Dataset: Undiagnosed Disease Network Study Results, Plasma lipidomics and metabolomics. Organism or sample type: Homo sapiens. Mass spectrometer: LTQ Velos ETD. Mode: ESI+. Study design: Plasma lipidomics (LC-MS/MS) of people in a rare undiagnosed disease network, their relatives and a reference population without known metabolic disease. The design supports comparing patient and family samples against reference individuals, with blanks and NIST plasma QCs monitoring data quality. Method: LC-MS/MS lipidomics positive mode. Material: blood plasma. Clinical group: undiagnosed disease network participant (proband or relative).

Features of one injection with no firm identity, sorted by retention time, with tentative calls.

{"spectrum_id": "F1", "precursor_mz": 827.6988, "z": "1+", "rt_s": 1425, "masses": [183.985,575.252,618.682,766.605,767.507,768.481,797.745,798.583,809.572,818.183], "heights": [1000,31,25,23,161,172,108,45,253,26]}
Ion formula probably C48H96N2O6P+. This scan alone may not settle the call. Much of the strong signal is not assigned to this ion.

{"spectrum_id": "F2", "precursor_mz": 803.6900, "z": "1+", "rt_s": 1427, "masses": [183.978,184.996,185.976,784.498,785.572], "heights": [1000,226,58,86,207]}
Ion formula probably C46H94N2O6P+. What was isolated is the M+2 isotope of that ion.

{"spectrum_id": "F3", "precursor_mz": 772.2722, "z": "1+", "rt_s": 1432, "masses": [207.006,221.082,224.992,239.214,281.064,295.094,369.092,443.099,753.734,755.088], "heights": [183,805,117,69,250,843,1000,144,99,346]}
Likely siloxane background ion. This scan alone may not settle the call. (p = 0.93)

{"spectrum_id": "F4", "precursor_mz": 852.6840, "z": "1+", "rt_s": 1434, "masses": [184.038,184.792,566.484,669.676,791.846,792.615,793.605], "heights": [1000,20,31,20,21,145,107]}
Likely the lipid PC O-42:4 (C50H94NO7P, [M+H]+). This scan alone may not settle the call. (p = 0.75).
Assigned peaks: 184.038 C4H11NO5P+

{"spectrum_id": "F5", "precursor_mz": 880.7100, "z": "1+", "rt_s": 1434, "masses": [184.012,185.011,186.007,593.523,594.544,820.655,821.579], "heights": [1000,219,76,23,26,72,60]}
Ion formula probably C52H99NO7P+. This scan alone may not settle the call.

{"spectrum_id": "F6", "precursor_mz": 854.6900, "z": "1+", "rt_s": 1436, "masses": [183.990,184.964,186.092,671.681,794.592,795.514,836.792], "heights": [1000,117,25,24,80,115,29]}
Ion formula probably C50H95NO7P+. What was isolated is the M+2 isotope of that ion.

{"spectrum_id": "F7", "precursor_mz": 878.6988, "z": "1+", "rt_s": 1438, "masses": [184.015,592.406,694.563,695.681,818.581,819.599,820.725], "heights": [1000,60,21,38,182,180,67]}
Ion formula probably C52H97NO7P+. (p = 0.59).
Assigned peaks: 184.015 C7H7NO3P+

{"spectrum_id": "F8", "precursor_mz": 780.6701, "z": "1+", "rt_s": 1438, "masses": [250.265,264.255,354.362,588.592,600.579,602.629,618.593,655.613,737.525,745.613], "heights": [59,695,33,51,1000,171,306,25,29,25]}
Composition C47H90NO7+; not identified further. This scan alone may not settle the call.

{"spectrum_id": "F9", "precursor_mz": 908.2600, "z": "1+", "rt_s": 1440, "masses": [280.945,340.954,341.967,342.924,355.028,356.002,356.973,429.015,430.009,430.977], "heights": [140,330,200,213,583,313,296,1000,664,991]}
Likely siloxane background ion. This scan alone may not settle the call. (p = 0.93)

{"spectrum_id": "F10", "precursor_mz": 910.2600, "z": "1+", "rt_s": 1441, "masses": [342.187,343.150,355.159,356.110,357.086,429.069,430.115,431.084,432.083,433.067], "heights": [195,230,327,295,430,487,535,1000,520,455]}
Ion formula probably C40H48NO23+. (p = 0.56).
Assigned peaks: 355.159 C14H27O10+; 356.110 C16H20O9+•; 430.115 C21H20NO9+; 431.084 C20H17NO10+•; 432.083 C9H22NO18+; 433.067 C9H21O19+

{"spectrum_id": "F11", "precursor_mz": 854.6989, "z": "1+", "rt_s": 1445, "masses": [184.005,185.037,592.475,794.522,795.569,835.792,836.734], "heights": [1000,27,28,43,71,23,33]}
Ion formula probably C50H97NO7P+. This scan alone may not settle the call. Much of the strong signal is not assigned to this ion.

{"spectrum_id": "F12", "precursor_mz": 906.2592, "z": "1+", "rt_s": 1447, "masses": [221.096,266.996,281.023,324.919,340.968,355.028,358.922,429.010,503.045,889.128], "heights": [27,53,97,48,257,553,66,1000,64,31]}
Likely siloxane background ion. This scan alone may not settle the call. (p = 0.93)

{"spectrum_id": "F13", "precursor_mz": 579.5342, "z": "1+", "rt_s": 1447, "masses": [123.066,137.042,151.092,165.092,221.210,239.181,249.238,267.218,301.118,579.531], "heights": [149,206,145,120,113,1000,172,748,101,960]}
Composition C37H71O4+; not identified further. This scan alone may not settle the call.

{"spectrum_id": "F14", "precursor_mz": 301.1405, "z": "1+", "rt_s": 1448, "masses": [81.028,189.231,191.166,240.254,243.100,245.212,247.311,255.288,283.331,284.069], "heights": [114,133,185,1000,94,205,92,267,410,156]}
Composition C16H22NaO4+; not identified further. Another ion of the same compound would help confirm this.

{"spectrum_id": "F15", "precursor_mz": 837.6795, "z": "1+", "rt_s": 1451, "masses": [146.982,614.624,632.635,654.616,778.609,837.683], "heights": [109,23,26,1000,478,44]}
Likely the lipid SM 42:1;O2 (C47H95N2O6P, [M+Na]+). (p = 0.83).
Assigned peaks: 146.982 C2H5NaO4P+; 778.609 C44H86NNaO6P+ (C3H9N lost); 837.683 C47H95N2NaO6P+ precursor

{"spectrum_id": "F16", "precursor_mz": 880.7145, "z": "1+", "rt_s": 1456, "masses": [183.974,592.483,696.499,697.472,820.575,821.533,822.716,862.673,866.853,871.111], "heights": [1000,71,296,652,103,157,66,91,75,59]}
Ion formula probably C52H99NO7P+. Much of the strong signal is not assigned to this ion.

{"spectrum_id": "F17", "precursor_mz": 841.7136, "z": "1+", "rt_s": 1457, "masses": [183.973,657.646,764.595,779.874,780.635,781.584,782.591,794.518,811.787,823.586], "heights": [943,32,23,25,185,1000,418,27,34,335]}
Ion formula probably C49H98N2O6P+. This scan alone may not settle the call. Much of the strong signal is not assigned to this ion.

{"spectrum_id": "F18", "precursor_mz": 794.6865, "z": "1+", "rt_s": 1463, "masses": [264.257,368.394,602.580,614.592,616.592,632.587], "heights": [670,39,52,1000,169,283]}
Composition C48H92NO7+; not identified further. This scan alone may not settle the call.

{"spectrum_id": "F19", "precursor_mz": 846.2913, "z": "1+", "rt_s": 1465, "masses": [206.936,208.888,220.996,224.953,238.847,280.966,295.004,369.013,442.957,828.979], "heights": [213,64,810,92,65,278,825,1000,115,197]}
Likely siloxane background ion. This scan alone may not settle the call. (p = 0.93)

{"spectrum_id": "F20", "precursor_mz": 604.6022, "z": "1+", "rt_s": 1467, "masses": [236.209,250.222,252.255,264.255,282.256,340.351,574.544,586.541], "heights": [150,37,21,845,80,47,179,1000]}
Composition C40H78NO2+; not identified further. This scan alone may not settle the call. Much of the strong signal is not assigned to this ion.

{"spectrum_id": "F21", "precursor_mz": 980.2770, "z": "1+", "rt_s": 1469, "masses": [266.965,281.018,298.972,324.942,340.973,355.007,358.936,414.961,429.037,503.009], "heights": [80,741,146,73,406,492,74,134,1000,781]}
C45H51NNaO22+; most likely C45H51NO22 as [M+Na]+. No structure assigned. This scan alone may not settle the call. (p = 0.80).
Assigned peaks: 503.009 C21H11O15+

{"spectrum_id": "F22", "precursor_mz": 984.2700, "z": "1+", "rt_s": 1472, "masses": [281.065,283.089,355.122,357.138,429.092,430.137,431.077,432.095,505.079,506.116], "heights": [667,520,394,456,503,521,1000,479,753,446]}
Likely siloxane background ion. This scan alone may not settle the call. (p = 0.85)

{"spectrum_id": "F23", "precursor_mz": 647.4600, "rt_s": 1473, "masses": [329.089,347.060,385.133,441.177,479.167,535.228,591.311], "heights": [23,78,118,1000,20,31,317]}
Ion formula probably C42H64O3P+. This scan alone may not settle the call. Much of the strong signal is not assigned to this ion.

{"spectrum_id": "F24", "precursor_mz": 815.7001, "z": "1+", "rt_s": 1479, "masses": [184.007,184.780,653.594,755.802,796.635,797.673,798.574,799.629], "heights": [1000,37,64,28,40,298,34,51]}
Ion formula probably C47H96N2O6P+. This scan alone may not settle the call.

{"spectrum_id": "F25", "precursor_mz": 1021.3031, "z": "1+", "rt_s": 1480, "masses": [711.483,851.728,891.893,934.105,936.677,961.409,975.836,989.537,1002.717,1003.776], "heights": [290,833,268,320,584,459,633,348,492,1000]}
Ion formula probably C47H54N2NaO22+. Another ion of the same compound would help confirm this. Much of the strong signal is not assigned to this ion.

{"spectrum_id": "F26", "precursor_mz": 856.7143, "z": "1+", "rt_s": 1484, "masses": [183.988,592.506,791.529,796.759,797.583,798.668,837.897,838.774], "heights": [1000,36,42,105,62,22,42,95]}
Ion formula probably C50H99NO7P+. This scan alone may not settle the call.

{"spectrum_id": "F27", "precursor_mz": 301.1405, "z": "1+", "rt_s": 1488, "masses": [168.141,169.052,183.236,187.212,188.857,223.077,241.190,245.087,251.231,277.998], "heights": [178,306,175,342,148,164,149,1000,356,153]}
Ion formula probably C16H22NaO4+. This scan alone may not settle the call.

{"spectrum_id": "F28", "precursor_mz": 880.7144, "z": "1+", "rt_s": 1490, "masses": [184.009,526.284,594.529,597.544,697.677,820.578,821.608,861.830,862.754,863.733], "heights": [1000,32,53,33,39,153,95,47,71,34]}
Ion formula probably C52H99NO7P+. This scan alone may not settle the call.

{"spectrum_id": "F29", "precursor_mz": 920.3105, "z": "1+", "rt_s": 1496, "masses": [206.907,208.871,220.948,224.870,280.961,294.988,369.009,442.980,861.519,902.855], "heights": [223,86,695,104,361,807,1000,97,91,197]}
Likely siloxane background ion. This scan alone may not settle the call. (p = 0.93)

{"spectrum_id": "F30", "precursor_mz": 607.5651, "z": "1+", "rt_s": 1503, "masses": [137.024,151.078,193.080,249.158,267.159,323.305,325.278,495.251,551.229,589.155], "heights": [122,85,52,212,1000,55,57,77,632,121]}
Ion formula probably C39H75O4+.

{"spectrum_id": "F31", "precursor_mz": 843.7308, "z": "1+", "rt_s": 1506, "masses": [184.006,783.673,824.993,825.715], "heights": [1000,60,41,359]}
Ion formula probably C49H100N2O6P+. This scan alone may not settle the call.

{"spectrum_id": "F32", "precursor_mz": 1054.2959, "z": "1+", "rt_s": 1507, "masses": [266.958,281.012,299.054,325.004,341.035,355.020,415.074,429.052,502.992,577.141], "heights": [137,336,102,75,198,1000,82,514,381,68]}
Likely siloxane background ion. This scan alone may not settle the call. (p = 0.93)

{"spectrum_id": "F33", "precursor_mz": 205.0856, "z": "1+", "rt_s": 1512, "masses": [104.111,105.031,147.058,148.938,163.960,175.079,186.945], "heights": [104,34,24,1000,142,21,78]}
Composition C12H13O3+; not identified further. This scan alone may not settle the call. Much of the strong signal is not assigned to this ion.

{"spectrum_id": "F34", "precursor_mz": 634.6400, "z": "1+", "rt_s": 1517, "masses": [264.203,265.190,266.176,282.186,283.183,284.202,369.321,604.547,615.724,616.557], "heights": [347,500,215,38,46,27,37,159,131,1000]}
Ion formula probably C42H82NO2+. What was isolated is the M+2 isotope of that ion.
